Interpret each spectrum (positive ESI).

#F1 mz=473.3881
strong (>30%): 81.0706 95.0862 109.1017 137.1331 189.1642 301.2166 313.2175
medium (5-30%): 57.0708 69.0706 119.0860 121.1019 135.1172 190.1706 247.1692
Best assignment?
Fragments with one fitting formula: 137.1331 C10H17+, 119.0860 C9H11+, 109.1017 C8H13+, 95.0862 C7H11+, 81.0706 C6H9+, 69.0706 C5H9+, 57.0708 C4H9+. RT = 7.6 min

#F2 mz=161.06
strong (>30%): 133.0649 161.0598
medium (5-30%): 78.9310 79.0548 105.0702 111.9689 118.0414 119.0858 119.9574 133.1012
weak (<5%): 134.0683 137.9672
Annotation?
Fragments with one fitting formula: 105.0702 C8H9+, 79.0548 C6H7+. RT = 7.1 min

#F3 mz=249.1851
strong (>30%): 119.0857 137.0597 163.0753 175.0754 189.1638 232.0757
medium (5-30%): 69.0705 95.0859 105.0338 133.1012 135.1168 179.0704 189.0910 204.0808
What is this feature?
Fragments with one fitting formula: 119.0857 C9H11+, 95.0859 C7H11+, 69.0705 C5H9+. RT = 7.2 min

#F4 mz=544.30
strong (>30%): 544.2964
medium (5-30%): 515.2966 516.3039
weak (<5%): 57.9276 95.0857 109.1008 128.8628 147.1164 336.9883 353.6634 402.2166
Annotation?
Fragments with one fitting formula: 147.1164 C11H15+, 109.1008 C8H13+, 95.0857 C7H11+. RT = 5.7 min

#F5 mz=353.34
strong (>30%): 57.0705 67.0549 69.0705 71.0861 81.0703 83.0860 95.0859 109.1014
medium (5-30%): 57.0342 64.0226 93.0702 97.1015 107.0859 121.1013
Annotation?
Fragments with one fitting formula: 109.1014 C8H13+, 107.0859 C8H11+, 97.1015 C7H13+, 95.0859 C7H11+, 93.0702 C7H9+, 83.0860 C6H11+, 81.0703 C6H9+, 71.0861 C5H11+, 69.0705 C5H9+, 67.0549 C5H7+, 57.0705 C4H9+, 57.0342 C3H5O+. RT = 6.5 min

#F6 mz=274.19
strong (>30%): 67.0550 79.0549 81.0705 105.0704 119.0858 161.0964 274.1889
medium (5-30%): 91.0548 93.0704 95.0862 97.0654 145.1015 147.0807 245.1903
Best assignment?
Fragments with one fitting formula: 145.1015 C11H13+, 119.0858 C9H11+, 105.0704 C8H9+, 97.0654 C6H9O+, 95.0862 C7H11+, 93.0704 C7H9+, 91.0548 C7H7+, 81.0705 C6H9+, 79.0549 C6H7+, 67.0550 C5H7+. RT = 5.7 min

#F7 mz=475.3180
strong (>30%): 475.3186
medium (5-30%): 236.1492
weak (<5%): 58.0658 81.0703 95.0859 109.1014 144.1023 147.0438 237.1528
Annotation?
Fragments with one fitting formula: 144.1023 C7H14NO2+, 95.0859 C7H11+, 58.0658 C3H8N+. RT = 6.4 min

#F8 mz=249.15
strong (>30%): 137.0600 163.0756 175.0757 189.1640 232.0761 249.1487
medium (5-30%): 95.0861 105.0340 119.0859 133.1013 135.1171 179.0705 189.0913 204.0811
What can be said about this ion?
Fragments with one fitting formula: 119.0859 C9H11+, 95.0861 C7H11+. RT = 7.2 min

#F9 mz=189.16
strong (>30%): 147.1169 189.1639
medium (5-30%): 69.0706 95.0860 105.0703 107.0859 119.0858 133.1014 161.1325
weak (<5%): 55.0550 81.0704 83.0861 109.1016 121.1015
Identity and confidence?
Fragments with one fitting formula: 109.1016 C8H13+, 95.0860 C7H11+, 83.0861 C6H11+, 81.0704 C6H9+, 69.0706 C5H9+, 55.0550 C4H7+. RT = 6.7 min

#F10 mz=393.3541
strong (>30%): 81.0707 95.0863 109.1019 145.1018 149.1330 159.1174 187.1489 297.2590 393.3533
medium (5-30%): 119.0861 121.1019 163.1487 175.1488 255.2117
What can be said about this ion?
Fragments with one fitting formula: 163.1487 C12H19+, 159.1174 C12H15+, 149.1330 C11H17+, 145.1018 C11H13+, 119.0861 C9H11+, 109.1019 C8H13+, 95.0863 C7H11+, 81.0707 C6H9+. RT = 7.9 min

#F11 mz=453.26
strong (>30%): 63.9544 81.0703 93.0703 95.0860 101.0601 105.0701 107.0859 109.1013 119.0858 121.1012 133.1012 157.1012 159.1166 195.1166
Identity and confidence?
Fragments with one fitting formula: 159.1166 C12H15+, 157.1012 C12H13+, 119.0858 C9H11+, 109.1013 C8H13+, 107.0859 C8H11+, 105.0701 C8H9+, 101.0601 C5H9O2+, 95.0860 C7H11+, 93.0703 C7H9+, 81.0703 C6H9+. RT = 6.3 min

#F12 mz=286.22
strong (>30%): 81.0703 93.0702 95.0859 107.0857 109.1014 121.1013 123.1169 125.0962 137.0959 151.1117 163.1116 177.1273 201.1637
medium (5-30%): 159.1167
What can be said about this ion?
Fragments with one fitting formula: 123.1169 C9H15+, 109.1014 C8H13+, 95.0859 C7H11+, 81.0703 C6H9+. RT = 6.9 min

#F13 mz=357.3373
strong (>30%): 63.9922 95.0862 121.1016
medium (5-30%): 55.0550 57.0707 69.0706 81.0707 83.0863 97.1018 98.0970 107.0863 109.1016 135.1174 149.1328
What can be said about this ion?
Fragments with one fitting formula: 149.1328 C11H17+, 109.1016 C8H13+, 107.0863 C8H11+, 98.0970 C6H12N+, 97.1018 C7H13+, 95.0862 C7H11+, 83.0863 C6H11+, 81.0707 C6H9+, 69.0706 C5H9+, 57.0707 C4H9+, 55.0550 C4H7+. RT = 7.6 min

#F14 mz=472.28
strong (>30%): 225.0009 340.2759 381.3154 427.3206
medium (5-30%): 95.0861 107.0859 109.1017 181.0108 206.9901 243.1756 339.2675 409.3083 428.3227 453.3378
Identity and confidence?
Fragments with one fitting formula: 109.1017 C8H13+, 107.0859 C8H11+, 95.0861 C7H11+. RT = 7.2 min

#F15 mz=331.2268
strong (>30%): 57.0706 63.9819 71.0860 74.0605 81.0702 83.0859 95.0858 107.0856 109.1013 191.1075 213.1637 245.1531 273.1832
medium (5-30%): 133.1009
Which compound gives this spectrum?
Fragments with one fitting formula: 109.1013 C8H13+, 107.0856 C8H11+, 95.0858 C7H11+, 83.0859 C6H11+, 81.0702 C6H9+, 74.0605 C3H8NO+, 71.0860 C5H11+, 57.0706 C4H9+. RT = 5.8 min

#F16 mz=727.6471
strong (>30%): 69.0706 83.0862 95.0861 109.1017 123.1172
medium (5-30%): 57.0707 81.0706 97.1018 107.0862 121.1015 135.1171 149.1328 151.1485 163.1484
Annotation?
Fragments with one fitting formula: 163.1484 C12H19+, 151.1485 C11H19+, 149.1328 C11H17+, 123.1172 C9H15+, 109.1017 C8H13+, 107.0862 C8H11+, 97.1018 C7H13+, 95.0861 C7H11+, 83.0862 C6H11+, 81.0706 C6H9+, 69.0706 C5H9+, 57.0707 C4H9+. RT = 7.8 min

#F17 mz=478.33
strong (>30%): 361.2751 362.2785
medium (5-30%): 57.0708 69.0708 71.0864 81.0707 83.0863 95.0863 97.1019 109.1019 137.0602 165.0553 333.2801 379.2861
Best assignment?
Fragments with one fitting formula: 109.1019 C8H13+, 97.1019 C7H13+, 95.0863 C7H11+, 83.0863 C6H11+, 81.0707 C6H9+, 71.0864 C5H11+, 69.0708 C5H9+, 57.0708 C4H9+. RT = 7.9 min

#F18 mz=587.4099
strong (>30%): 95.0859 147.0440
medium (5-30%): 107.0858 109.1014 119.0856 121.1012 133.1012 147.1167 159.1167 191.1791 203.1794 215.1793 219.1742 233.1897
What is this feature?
Fragments with one fitting formula: 159.1167 C12H15+, 147.1167 C11H15+, 119.0856 C9H11+, 109.1014 C8H13+, 107.0858 C8H11+, 95.0859 C7H11+. RT = 7.5 min

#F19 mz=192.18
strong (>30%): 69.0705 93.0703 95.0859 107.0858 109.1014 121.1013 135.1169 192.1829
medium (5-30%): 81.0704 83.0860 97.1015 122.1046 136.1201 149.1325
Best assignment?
No confident match or formula. RT = 6.7 min

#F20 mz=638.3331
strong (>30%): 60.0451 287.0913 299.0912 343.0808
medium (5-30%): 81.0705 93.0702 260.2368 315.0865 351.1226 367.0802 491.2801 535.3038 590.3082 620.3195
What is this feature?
Fragments with one fitting formula: 93.0702 C7H9+, 81.0705 C6H9+, 60.0451 C2H6NO+. RT = 5.9 min

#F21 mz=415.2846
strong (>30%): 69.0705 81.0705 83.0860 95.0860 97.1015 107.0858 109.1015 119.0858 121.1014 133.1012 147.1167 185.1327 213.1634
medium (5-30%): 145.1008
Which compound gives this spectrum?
Fragments with one fitting formula: 147.1167 C11H15+, 145.1008 C11H13+, 119.0858 C9H11+, 109.1015 C8H13+, 107.0858 C8H11+, 97.1015 C7H13+, 95.0860 C7H11+, 83.0860 C6H11+, 81.0705 C6H9+, 69.0705 C5H9+. RT = 6.6 min

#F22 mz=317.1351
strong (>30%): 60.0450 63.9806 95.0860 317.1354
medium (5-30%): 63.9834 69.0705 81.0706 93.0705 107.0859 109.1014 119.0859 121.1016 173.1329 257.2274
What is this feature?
Fragments with one fitting formula: 173.1329 C13H17+, 119.0859 C9H11+, 109.1014 C8H13+, 107.0859 C8H11+, 95.0860 C7H11+, 93.0705 C7H9+, 81.0706 C6H9+, 69.0705 C5H9+, 60.0450 C2H6NO+. RT = 6.6 min

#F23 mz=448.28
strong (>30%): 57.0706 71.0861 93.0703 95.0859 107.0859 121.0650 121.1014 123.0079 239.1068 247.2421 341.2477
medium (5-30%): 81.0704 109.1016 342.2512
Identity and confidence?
Fragments with one fitting formula: 121.0650 C8H9O+, 109.1016 C8H13+, 107.0859 C8H11+, 95.0859 C7H11+, 93.0703 C7H9+, 81.0704 C6H9+, 71.0861 C5H11+, 57.0706 C4H9+. RT = 5.9 min

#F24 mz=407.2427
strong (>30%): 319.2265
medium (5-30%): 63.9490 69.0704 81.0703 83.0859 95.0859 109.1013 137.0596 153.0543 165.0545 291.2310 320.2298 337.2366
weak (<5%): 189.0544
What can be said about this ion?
Fragments with one fitting formula: 109.1013 C8H13+, 95.0859 C7H11+, 83.0859 C6H11+, 81.0703 C6H9+, 69.0704 C5H9+. RT = 6.4 min

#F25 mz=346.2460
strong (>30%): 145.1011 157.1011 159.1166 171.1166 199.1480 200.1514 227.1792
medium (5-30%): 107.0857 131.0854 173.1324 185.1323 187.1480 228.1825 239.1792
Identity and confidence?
The ion is C22H33O3+. The selected precursor is its M+1 isotope peak. RT = 6.0 min

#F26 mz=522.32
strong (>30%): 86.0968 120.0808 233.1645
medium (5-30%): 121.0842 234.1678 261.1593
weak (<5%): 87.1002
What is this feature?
Fragments with one fitting formula: 120.0808 C8H10N+, 86.0968 C5H12N+. RT = 5.7 min

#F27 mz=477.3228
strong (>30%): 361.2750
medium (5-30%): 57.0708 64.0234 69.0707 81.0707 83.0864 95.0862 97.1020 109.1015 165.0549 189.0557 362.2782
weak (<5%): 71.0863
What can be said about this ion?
Fragments with one fitting formula: 109.1015 C8H13+, 97.1020 C7H13+, 95.0862 C7H11+, 83.0864 C6H11+, 81.0707 C6H9+, 69.0707 C5H9+, 57.0708 C4H9+. RT = 7.9 min

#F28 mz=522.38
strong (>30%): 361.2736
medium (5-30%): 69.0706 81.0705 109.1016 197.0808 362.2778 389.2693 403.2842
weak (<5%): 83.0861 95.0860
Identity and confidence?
Fragments with one fitting formula: 109.1016 C8H13+, 81.0705 C6H9+, 69.0706 C5H9+. RT = 7.9 min

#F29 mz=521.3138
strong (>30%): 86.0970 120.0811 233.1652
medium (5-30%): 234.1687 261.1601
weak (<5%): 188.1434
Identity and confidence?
Fragments with one fitting formula: 120.0811 C8H10N+, 86.0970 C5H12N+. RT = 5.6 min

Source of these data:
Source: Euphorbiaceae
Mass spectrometer: Q-Exactive Plus
Preparation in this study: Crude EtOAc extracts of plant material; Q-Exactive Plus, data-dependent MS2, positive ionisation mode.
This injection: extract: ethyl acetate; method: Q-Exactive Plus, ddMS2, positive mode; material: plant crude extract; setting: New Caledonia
Title: New Caledonian Euphorbiaceae part1
